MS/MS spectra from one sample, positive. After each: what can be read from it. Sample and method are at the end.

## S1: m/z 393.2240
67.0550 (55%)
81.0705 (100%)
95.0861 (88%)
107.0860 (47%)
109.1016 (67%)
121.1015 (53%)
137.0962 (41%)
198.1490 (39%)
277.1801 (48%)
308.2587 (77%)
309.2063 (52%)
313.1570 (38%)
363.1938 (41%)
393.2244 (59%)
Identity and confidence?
By mass alone: 121.1015 C9H13+, 109.1016 C8H13+, 107.0860 C8H11+, 95.0861 C7H11+, 81.0705 C6H9+, 67.0550 C5H7+. Formula: undetermined. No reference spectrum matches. Retention 10.7 min.

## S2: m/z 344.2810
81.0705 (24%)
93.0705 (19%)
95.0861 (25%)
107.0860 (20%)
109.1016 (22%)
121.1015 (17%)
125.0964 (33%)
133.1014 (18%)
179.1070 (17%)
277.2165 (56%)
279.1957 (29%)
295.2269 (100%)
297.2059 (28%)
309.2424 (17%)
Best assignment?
Best ion formula, uncertain: C19H38NO4+. Retention 10.7 min.
Annotated peaks: m/z 81.0705 C6H9+ | m/z 93.0705 C7H9+ | m/z 95.0861 C7H11+ | m/z 107.0860 C8H11+ | m/z 109.1016 C8H13+ | m/z 121.1015 C9H13+ | m/z 125.0964 C8H13O+ | m/z 133.1014 C10H13+ | m/z 179.1070 C11H15O2+ | m/z 277.2165 C18H29O2+ | m/z 295.2269 C18H31O3+ | m/z 309.2424 C19H33O3+

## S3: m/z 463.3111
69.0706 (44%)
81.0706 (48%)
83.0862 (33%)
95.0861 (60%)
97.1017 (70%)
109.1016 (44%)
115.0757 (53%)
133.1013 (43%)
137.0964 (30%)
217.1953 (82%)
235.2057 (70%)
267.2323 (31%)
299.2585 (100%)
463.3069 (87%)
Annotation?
By mass alone: 133.1013 C10H13+, 115.0757 C6H11O2+, 109.1016 C8H13+, 97.1017 C7H13+, 95.0861 C7H11+, 83.0862 C6H11+, 81.0706 C6H9+, 69.0706 C5H9+. Formula candidates: C24H47O6S+, score 0.16. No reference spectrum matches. Retention 10.7 min.

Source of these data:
Listed for the study as a whole: Synechococcus, environmental samples
MS platform: Q Exactive HF-X
Preparation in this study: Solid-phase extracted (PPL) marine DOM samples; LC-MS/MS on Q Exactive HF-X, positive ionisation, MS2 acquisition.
Sample metadata: method: positive mode, MS2, Q Exactive HF-X
Project: DOM Interlab-LCMS 2021 - lab 18
Repository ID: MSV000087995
